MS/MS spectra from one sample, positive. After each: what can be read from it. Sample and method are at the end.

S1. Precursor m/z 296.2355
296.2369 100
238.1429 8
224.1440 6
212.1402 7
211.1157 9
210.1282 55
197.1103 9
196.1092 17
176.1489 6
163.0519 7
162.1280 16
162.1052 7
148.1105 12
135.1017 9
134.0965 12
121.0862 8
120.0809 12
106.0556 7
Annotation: The ion is C21H30N+. A better scan would help confirm this. RT 478 s.

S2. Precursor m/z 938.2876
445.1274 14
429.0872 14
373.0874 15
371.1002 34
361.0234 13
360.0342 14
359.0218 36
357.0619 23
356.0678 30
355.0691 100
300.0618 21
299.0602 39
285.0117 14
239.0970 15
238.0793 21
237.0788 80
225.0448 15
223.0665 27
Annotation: Reads as siloxane background ion. Confidence 0.95. RT 565 s.

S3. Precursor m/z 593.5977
355.3632 2
328.3338 2
327.3356 14
312.3206 3
312.2796 2
311.3130 21
310.3099 100 C20H40NO+
309.3236 11
299.9444 2
282.2766 4
276.0960 2
245.1397 2
222.9884 1
197.1266 2
190.8463 2
165.0899 2
163.1505 2
108.0952 2
Annotation: [M+H]+ of C38H76N2O2; probably CCCCCCCCCCCCCCCCCC(=O)NCCNC(=O)CCCCCCCCCCCCCCCCC or a near isomer. Class: Fatty Acyls. Confidence 0.73. RT 566 s.
Chance of each structure for C38H76N2O2 [M+H]+: CCCCCCCCCCCCCCCCCC(=O)NCCNC(=O)CCCCCCCCCCCCCCCCC: 0.73; something else: 0.27

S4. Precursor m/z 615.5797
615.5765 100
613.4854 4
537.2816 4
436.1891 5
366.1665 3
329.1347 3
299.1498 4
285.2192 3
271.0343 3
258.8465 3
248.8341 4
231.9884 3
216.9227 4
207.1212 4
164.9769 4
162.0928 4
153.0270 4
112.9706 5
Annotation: The ion is C38H76N2NaO2+. Another ion of the same compound would help confirm this. RT 567 s.

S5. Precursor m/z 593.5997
427.3078 1
338.3441 2
328.3430 6
327.3319 21
312.3208 2
311.3108 17
310.3103 100 C20H40NO+
309.3238 11
309.2762 5
306.0183 1
285.0110 1
282.2603 1
176.0529 2
172.0181 1
169.0332 1
123.1164 1
113.0715 1
99.0386 1
Annotation: [M+H]+ of C38H76N2O2; probably CCCCCCCCCCCCCCCCCC(=O)NCCNC(=O)CCCCCCCCCCCCCCCCC or a near isomer. Class: Fatty Acyls. Confidence 0.74. RT 567 s.
Chance of each structure for C38H76N2O2 [M+H]+: CCCCCCCCCCCCCCCCCC(=O)NCCNC(=O)CCCCCCCCCCCCCCCCC: 0.74; something else: 0.26

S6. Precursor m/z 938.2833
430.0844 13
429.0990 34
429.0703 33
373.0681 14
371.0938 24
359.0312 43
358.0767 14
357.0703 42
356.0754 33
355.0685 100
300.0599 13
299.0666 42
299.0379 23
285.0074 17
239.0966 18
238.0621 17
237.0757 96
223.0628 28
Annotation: Reads as siloxane background ion. A better scan would help confirm this. Confidence 0.93. RT 568 s.

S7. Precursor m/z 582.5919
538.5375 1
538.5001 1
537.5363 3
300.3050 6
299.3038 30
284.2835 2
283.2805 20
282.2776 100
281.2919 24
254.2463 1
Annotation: Ion formula probably C36H76N3O2+. RT 626 s.

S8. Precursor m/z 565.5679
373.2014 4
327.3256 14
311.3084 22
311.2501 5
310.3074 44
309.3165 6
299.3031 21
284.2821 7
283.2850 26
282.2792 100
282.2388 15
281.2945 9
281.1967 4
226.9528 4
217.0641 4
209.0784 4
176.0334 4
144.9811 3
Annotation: The ion is C36H73N2O2+. A better scan would help confirm this. RT 687 s.

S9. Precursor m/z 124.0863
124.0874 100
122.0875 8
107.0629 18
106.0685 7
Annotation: The ion is C6H10N3+. A better scan would help confirm this. RT 735 s.

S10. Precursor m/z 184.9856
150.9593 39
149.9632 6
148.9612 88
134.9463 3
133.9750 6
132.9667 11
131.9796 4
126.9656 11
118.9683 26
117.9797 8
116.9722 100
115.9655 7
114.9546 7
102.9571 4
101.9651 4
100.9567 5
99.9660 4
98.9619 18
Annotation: Reads as inorganic or metal-containing ion. Confidence 0.80. RT 742 s.

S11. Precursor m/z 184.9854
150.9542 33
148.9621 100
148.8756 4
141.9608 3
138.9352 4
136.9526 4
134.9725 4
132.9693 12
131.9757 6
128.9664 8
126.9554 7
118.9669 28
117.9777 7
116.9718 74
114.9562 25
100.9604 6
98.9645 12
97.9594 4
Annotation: Reads as inorganic or metal-containing ion. Confidence 0.80. RT 745 s.

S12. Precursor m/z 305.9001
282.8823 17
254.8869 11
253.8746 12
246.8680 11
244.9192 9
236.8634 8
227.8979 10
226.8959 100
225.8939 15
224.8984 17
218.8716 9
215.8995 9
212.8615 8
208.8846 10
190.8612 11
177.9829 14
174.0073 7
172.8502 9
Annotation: Reads as inorganic or metal-containing ion. Confidence 0.65. RT 758 s.

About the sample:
Sample origin: Streptomyces sp. DE2E
Acquired on: maXis
Study design: Peptides from Streptomyces sp. DE2E were profiled by LC-MS/MS.
Preparation in this study: UltiMate 3000 UPLC, Kinetex 1.7 µm C18 column (50 x 2.1 mm), maXis Q-TOF (Bruker) with ESI.
Method: C18 reversed phase, maXis Q-TOF, ESI
Title: Peptides Streptomyces sp. DE2E
